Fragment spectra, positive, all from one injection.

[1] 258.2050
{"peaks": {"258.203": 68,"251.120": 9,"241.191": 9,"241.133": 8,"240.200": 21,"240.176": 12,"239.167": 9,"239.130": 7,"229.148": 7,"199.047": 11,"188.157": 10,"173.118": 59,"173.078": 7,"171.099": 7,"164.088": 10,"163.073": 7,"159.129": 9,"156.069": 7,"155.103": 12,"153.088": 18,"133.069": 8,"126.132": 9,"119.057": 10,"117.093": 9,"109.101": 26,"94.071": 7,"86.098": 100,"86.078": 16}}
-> Low-mass fragments fit 86.098 C5H12N+. Commonly read as 86.098 (leucine or isoleucine immonium), though other structures fit. Formula candidates: C14H28NO3+ (score 0.36, explains 41%). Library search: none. RT = 5.2 min

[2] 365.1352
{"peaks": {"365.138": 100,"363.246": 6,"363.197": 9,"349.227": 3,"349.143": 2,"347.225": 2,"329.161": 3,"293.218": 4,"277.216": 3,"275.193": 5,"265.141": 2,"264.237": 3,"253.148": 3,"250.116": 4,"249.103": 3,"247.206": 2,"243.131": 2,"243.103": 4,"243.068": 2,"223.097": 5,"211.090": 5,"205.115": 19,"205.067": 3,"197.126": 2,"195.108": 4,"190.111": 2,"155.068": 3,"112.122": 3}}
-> Composition C20H22NaO5+; not identified further. This ion alone may not settle the call. RT = 5.1 min

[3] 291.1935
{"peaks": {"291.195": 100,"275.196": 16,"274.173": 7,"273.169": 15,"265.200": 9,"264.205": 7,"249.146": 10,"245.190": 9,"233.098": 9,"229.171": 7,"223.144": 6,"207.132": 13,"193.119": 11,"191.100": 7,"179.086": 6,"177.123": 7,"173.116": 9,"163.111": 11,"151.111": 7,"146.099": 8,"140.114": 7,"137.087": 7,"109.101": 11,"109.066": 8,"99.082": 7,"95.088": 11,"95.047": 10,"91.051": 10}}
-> Composition C18H27O3+; not identified further. A better scan would help confirm this. RT = 5.3 min

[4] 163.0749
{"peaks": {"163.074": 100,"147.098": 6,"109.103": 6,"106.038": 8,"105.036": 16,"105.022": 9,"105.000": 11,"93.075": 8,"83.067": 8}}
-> Composition C10H11O2+; not identified further. A better scan would help confirm this. RT = 5.0 min

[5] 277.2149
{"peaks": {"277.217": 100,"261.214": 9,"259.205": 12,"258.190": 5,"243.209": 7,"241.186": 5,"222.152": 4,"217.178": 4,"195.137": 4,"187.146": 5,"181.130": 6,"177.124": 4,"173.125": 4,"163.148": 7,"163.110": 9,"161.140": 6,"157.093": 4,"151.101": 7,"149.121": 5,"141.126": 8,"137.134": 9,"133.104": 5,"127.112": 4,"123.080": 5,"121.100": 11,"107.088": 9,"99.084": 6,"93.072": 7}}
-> Best ion formula, uncertain: C18H29O2+. RT = 5.1 min

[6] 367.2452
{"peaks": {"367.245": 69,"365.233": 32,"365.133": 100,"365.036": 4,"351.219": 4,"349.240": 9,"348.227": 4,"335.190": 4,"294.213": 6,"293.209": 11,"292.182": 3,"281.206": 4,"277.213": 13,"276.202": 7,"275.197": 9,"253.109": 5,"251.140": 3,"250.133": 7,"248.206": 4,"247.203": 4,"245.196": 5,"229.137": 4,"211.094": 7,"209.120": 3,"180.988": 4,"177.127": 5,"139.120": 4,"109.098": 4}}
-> Best ion formula, uncertain: C19H36NaO5+. This spectrum alone may not be enough to confirm it. RT = 5.3 min

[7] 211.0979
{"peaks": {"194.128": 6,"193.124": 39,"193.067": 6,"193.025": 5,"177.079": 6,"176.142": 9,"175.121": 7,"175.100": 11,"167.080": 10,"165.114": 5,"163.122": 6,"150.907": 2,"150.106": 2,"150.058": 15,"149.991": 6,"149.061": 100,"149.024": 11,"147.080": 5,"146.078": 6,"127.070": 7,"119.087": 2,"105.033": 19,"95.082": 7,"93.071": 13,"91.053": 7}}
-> Likely formula C11H14O4 ([M+H]+, ion C11H15O4+). A better scan would help confirm this. RT = 5.0 min.
Annotated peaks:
- 149.061 C9H9O2+ (C2H6O2 lost)
- 149.024 C8H5O3+ (C3H10O lost)
- 147.080 C10H11O+ (CH2O2 + H2O lost)
- 105.033 C7H5O+
- 93.071 C7H9+
- 91.053 C7H7+

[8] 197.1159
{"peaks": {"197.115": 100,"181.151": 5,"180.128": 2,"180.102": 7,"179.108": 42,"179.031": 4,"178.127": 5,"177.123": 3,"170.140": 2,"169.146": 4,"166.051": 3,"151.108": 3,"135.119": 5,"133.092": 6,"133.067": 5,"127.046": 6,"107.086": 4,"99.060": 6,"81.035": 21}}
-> Likely formula C11H16O3 ([M+H]+, ion C11H17O3+). A better scan would help confirm this. RT = 5.1 min.
Annotated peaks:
- 197.115 C11H17O3+ precursor
- 179.108 C11H15O2+ (H2O lost)
- 107.086 C8H11+ (C3H6O3 lost)
- 81.035 C5H5O+
Chance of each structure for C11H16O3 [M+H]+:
- 0.24 Loliolide, CC1(C)CC(O)CC2(C)OC(=O)C=C12
- 0.11 3-methyl-5-(2H-pyran-3-yl)pentanoic acid, CC(CCC1=CC=COC1)CC(=O)O
- 0.04 6,6-dimethyl-8-methylidene-1,4-dioxaspiro[4.5]decan-7-one, C=C1CCC2(OCCO2)C(C)(C)C1=O
- 0.61 something else

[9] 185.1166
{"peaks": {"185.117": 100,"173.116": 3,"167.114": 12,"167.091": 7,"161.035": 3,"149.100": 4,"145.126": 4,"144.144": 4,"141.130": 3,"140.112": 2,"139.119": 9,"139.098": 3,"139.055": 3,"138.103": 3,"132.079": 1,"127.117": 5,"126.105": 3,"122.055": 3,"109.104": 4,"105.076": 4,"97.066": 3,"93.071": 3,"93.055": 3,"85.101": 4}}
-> Composition C10H17O3+; not identified further. A better scan would help confirm this. RT = 5.1 min

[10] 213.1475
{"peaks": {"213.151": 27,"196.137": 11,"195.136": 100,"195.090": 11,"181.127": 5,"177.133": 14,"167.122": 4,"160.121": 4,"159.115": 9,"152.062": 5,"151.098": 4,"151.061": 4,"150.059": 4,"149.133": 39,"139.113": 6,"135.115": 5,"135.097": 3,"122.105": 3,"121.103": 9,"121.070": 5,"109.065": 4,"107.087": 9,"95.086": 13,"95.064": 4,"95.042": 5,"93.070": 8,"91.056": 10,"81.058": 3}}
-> Likely formula C12H20O3 ([M+H]+, ion C12H21O3+). RT = 5.3 min.
Annotated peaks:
- 213.151 C12H21O3+ precursor
- 195.136 C12H19O2+ (H2O lost)
- 159.115 C12H15+ (3 H2O lost)
- 149.133 C11H17+ (CH2O2 + H2O lost)
- 139.113 C9H15O+ (C3H6O2 lost)
- 135.115 C10H15+ (C2H6O3 lost)
- 109.065 C7H9O+
- 107.087 C8H11+
- 95.086 C7H11+
- 93.070 C7H9+

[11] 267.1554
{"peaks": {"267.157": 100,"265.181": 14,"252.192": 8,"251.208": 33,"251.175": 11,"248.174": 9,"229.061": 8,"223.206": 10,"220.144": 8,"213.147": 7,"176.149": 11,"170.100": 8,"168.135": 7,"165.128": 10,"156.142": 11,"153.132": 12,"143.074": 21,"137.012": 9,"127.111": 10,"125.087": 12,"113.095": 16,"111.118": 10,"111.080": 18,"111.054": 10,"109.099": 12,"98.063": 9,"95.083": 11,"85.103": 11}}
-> Best ion formula, uncertain: C15H23O4+. A better scan would help confirm this. RT = 5.1 min

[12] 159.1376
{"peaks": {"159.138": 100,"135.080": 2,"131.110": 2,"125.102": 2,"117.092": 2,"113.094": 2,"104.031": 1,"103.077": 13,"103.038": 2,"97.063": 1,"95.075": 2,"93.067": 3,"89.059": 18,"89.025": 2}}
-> Likely formula C9H18O2 ([M+H]+, ion C9H19O2+). A better scan would help confirm this. RT = 5.1 min.
Annotated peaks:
- 159.138 C9H19O2+ precursor
- 117.092 C6H13O2+ (C3H6 lost)
- 113.094 C7H13O+ (C2H6O lost)
- 103.077 C5H11O2+ (C4H8 lost)
Chance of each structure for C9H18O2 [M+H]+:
- 0.09 7-methyloctanoic acid, CC(C)CCCCCC(=O)O
- 0.06 Perlargonic acid, CCCCCCCCC(=O)O
- 0.05 4-Methyl-octanoic Acid, CCCCC(C)CCC(=O)O
- 0.04 2-methyloctanoic acid, CCCCCCC(C)C(=O)O
- 0.03 6-methyloctanoic acid, CCC(C)CCCCC(=O)O
- 0.73 something else

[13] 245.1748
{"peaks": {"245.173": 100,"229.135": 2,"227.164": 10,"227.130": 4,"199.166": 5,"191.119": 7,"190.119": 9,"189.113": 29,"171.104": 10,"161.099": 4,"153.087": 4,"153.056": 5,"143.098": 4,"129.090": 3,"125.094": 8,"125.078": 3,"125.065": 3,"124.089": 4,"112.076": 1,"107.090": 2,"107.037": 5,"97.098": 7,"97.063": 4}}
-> Composition C13H25O4+; not identified further. A better scan would help confirm this. RT = 5.1 min

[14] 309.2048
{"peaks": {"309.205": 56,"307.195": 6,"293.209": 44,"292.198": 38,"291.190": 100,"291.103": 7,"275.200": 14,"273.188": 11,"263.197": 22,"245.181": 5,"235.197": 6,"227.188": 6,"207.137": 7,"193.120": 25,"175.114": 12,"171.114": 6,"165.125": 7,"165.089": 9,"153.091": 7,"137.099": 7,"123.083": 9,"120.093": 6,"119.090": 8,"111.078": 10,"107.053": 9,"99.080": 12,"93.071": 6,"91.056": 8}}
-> Composition C18H29O4+; not identified further. A better scan would help confirm this. RT = 5.2 min

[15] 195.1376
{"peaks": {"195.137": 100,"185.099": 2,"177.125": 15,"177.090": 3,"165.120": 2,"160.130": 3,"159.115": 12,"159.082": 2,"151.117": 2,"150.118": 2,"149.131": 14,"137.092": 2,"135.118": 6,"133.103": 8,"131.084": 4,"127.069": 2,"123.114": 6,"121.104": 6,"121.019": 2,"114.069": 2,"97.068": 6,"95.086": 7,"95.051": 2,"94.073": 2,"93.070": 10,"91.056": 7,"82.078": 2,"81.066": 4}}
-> Composition C12H19O2+; not identified further. A better scan would help confirm this. RT = 5.3 min

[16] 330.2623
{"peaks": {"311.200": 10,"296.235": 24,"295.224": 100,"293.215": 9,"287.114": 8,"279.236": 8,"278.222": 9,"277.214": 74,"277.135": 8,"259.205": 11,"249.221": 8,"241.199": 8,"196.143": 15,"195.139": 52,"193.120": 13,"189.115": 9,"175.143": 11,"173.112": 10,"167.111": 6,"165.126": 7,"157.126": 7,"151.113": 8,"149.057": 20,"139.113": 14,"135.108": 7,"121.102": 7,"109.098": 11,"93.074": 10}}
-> Best ion formula, uncertain: C18H36NO4+. RT = 5.3 min.
Annotated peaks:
- 295.224 C18H31O3+ (H2O + NH3 lost)
- 277.214 C18H29O2+ (2 H2O + NH3 lost)
- 259.205 C18H27O+ (H9NO3 lost)
- 249.221 C17H29O+ (CH7NO3 lost)
- 165.126 C11H17O+
- 151.113 C10H15O+
- 139.113 C9H15O+
- 121.102 C9H13+

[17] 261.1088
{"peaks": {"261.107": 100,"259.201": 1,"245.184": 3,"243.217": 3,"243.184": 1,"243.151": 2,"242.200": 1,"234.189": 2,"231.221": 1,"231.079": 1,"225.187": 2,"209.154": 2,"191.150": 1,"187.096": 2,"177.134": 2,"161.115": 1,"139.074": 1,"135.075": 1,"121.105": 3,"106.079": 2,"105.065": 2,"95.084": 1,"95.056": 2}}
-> Composition C13H18NaO4+; not identified further. This ion alone may not settle the call. RT = 5.1 min

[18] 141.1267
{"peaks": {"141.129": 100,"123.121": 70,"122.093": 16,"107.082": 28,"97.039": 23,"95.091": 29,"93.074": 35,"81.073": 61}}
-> Best ion formula, uncertain: C9H17O+. RT = 5.1 min

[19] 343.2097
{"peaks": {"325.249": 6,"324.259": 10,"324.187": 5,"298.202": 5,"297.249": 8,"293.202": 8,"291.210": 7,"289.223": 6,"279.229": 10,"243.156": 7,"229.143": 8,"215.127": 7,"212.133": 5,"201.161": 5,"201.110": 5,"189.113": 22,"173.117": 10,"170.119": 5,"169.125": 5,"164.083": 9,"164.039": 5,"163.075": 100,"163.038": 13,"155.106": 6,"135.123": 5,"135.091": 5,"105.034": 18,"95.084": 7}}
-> Formula candidates: C18H31O6+ (score 0.55, explains 64%). If C18H31O6+: peaks explained: 229.143 C12H21O4+, 215.127 C11H19O4+, 189.113 C9H17O4+, 173.117 C9H17O3+, 163.075 C10H11O2+, 163.038 C9H7O3+, 155.106 C9H15O2+, 105.034 C7H5O+, 95.084 C7H11+. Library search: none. RT = 5.2 min

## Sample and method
Organism or sample type: Homo sapiens
Acquired on: maXis
Run details: clinical group: deceased; extract: 80% methanol; material: skin swab; method: reverse phase C18, positive ESI, maXis II; treatment: decomposition of donor body outdoors
Study: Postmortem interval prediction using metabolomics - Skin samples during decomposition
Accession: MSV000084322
